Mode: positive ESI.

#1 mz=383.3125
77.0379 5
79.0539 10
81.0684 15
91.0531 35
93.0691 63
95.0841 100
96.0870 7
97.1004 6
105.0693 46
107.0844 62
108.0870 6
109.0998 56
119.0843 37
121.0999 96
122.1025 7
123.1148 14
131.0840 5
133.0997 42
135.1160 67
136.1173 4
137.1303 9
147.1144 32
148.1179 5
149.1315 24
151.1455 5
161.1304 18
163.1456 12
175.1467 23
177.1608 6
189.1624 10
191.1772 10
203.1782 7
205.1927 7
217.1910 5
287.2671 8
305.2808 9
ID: Likely formula C23H42O4 ([M+H]+, ion C23H43O4+). A better scan would help confirm this. RT 649 s.
Chance of each structure for C23H42O4 [M+H]+: 14% [(E,2S)-2-hydroxy-4-oxohenicos-12-enyl] acetate, CCCCCCCCC=CCCCCCCCC(=O)CC(O)COC(C)=O | 86% none of these
Assigned peaks: 203.1782 C15H23+ | 189.1624 C14H21+ | 175.1467 C13H19+ | 149.1315 C11H17+ | 135.1160 C10H15+ | 121.0999 C9H13+ | 119.0843 C9H11+ | 107.0844 C8H11+ | 105.0693 C8H9+ | 97.1004 C7H13+ | 93.0691 C7H9+ | 91.0531 C7H7+ | 79.0539 C6H7+ | 77.0379 C6H5+

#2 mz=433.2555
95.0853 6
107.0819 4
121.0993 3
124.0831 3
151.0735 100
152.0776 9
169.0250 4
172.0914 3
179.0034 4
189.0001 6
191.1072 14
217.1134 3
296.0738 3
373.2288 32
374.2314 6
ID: Best ion formula, uncertain: C25H37O6+. A better scan would help confirm this. Much of the strong signal is not assigned to this ion. RT 627 s.

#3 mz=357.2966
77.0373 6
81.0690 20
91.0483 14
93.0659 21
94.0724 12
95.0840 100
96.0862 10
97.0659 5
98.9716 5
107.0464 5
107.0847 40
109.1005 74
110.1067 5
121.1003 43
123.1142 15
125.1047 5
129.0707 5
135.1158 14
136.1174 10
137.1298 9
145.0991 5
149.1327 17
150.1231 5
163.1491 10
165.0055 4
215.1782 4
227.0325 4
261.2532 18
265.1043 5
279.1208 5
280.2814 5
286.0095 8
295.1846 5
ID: Best ion formula, uncertain: C21H41O4+. A better scan would help confirm this. RT 631 s.
Assigned peaks: 149.1327 C11H17+ | 135.1158 C10H15+ | 121.1003 C9H13+ | 109.1005 C8H13+ | 107.0847 C8H11+ | 81.0690 C6H9+

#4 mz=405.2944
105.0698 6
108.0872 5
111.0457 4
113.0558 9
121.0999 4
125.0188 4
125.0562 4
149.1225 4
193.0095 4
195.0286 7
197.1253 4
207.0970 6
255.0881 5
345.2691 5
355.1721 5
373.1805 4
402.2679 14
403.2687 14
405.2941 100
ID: Best ion formula, uncertain: C23H42NaO4+. Another ion of the same compound would help confirm this. RT 642 s.

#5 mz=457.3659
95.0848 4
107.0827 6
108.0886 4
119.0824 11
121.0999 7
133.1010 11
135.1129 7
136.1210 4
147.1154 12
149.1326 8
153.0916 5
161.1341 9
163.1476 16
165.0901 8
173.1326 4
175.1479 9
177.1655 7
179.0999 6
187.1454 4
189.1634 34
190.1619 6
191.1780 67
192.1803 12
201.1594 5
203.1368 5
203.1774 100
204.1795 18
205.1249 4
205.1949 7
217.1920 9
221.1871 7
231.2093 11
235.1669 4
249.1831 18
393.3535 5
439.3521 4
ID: Composition C30H49O3+; not identified further. RT 625 s.

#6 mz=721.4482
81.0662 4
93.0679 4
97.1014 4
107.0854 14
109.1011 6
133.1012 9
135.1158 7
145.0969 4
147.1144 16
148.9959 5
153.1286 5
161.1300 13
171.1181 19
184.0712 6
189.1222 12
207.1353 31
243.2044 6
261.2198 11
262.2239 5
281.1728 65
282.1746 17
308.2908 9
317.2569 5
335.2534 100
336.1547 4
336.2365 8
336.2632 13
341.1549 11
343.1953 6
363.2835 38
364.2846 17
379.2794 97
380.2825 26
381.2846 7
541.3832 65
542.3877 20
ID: Small ions: 133.1012 C10H13+, 109.1011 C8H13+, 107.0854 C8H11+. No formula scored well. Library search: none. RT 644 s.

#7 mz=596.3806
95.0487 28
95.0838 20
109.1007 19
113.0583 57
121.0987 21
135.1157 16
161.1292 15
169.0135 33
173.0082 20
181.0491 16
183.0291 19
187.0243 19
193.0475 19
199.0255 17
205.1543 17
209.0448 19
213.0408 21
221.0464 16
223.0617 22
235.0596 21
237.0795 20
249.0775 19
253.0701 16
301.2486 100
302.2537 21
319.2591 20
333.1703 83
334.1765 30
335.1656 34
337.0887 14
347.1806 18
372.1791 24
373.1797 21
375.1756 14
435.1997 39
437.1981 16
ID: Small ions: 173.0082 C6H5O6+, 109.1007 C8H13+, 95.0487 C6H7O+. No formula scored well. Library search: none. RT 638 s.

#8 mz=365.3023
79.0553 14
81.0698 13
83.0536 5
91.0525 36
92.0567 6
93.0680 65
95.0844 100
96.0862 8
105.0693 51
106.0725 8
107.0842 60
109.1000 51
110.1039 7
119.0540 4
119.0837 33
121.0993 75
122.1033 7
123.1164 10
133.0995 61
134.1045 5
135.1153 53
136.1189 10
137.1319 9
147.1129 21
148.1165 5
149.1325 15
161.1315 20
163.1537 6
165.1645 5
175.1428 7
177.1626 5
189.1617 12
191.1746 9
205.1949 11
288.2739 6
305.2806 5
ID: Best ion formula, uncertain: C23H41O3+. Another ion of the same compound would help confirm this. RT 647 s.

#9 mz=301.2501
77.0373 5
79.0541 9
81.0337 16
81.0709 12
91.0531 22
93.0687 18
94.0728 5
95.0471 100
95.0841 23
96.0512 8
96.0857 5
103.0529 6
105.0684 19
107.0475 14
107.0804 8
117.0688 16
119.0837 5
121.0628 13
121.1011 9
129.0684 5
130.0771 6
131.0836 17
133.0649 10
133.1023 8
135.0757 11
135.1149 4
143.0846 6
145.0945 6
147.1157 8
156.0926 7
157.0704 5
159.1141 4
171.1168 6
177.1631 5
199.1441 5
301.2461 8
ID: Composition C21H33O+; not identified further. Another ion of the same compound would help confirm this. Much of the strong signal is not assigned to this ion. RT 628 s.

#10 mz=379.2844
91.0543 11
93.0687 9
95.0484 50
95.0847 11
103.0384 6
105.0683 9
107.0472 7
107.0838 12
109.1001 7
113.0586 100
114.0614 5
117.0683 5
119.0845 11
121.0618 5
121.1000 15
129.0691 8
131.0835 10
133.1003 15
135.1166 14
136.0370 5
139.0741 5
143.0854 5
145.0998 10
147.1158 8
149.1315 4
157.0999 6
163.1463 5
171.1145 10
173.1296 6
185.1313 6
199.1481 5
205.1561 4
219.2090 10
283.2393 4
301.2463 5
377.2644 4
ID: Small ions: 143.0854 C11H11+, 135.1166 C10H15+, 133.1003 C10H13+, 129.0691 C10H9+, 103.0384 C4H7O3+, 95.0847 C7H11+, 91.0543 C7H7+. No formula scored well. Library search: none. RT 641 s.

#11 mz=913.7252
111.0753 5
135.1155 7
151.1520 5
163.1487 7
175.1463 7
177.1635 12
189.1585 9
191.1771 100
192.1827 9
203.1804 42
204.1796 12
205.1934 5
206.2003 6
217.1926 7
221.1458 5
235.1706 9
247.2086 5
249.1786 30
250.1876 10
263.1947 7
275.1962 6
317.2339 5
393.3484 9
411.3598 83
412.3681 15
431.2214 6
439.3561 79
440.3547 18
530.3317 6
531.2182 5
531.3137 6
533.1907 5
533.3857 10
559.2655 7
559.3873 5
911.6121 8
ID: Best ion formula, uncertain: C60H97O6+. Another ion of the same compound would help confirm this. RT 647 s.

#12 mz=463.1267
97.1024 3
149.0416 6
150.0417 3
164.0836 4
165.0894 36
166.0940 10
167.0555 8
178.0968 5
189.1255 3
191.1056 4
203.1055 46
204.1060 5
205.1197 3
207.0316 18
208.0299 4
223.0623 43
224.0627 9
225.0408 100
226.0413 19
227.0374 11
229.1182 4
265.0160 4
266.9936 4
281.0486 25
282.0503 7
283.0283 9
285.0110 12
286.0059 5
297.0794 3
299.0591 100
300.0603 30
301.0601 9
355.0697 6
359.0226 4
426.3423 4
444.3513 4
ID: No formula scored well. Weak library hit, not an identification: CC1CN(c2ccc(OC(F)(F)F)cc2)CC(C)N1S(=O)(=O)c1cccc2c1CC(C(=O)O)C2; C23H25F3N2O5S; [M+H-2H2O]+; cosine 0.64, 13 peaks. RT 633 s.

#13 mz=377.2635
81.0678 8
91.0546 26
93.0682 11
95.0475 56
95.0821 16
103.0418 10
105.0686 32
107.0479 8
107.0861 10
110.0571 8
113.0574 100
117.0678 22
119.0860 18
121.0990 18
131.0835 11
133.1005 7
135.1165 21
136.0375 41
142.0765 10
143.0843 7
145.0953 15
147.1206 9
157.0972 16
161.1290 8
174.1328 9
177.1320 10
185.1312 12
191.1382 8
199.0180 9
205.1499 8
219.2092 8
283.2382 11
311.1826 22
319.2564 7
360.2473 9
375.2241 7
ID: Best ion formula, uncertain: C21H38NaO4+. The call may need more than this one scan. RT 635 s.
Assigned peaks: 219.2092 C16H27+ | 185.1312 C14H17+ | 143.0843 C11H11+ | 142.0765 C11H10+• | 135.1165 C10H15+ | 133.1005 C10H13+ | 119.0860 C9H11+ | 113.0574 C4H10NaO2+ | 107.0861 C8H11+ | 107.0479 C7H7O+ | 105.0686 C8H9+ | 91.0546 C7H7+

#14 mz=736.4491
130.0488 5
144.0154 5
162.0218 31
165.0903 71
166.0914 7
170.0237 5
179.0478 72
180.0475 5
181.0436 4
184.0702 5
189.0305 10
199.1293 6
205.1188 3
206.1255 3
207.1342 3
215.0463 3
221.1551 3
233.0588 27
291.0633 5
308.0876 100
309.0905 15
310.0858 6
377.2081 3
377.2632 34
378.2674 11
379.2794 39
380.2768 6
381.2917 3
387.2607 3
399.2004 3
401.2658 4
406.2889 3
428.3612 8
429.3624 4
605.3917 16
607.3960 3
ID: Best ion formula, uncertain: C39H66N3O8S+. RT 642 s.
Assigned peaks: 605.3917 C37H53N2O5+ | 428.3612 C27H46N3O+ | 379.2794 C18H39N2O6+ | 377.2632 C18H37N2O6+ | 308.0876 C13H14N3O6+ | 184.0702 C7H10N3O3+ | 180.0475 C9H10NOS+ | 165.0903 C10H13O2+ | 162.0218 C5H8NO3S+ | 130.0488 C5H8NO3+

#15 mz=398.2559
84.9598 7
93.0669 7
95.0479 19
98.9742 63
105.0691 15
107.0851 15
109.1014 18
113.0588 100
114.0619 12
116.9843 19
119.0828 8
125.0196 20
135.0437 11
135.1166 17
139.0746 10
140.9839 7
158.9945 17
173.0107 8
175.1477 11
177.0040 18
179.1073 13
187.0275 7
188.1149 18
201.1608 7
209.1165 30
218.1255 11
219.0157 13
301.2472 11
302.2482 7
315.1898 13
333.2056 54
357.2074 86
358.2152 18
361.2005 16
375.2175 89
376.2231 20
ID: Small ions: 135.1166 C10H15+, 109.1014 C8H13+, 107.0851 C8H11+, 105.0691 C8H9+. No formula scored well. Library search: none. RT 637 s.

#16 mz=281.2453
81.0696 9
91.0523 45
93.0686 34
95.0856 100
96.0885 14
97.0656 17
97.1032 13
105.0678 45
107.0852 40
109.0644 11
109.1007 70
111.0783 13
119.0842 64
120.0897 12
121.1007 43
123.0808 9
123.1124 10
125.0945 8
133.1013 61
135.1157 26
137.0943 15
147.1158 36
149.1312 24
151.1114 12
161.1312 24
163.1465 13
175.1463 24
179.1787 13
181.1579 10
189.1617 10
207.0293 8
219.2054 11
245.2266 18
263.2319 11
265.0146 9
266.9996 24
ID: Composition C18H33O2+; not identified further. Class: Fatty Acyls. A better scan would help confirm this. RT 650 s.
Assigned peaks: 245.2266 C18H29+ | 181.1579 C12H21O+ | 179.1787 C13H23+ | 151.1114 C10H15O+ | 149.1312 C11H17+ | 147.1158 C11H15+ | 135.1157 C10H15+ | 133.1013 C10H13+ | 123.0808 C8H11O+ | 121.1007 C9H13+ | 109.1007 C8H13+ | 109.0644 C7H9O+ | 107.0852 C8H11+ | 95.0856 C7H11+ | 81.0696 C6H9+

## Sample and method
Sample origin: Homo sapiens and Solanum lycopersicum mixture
Instrument: maXis
Study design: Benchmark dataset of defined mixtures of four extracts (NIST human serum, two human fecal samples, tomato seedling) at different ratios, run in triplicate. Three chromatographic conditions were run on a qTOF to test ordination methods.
This injection: material: mixture of human serum (NIST SRM 1950), human fecal extracts and tomato seedling extract; extract: 70/30 methanol/water, SPE Oasis HLB; serum percent: 20
Dataset: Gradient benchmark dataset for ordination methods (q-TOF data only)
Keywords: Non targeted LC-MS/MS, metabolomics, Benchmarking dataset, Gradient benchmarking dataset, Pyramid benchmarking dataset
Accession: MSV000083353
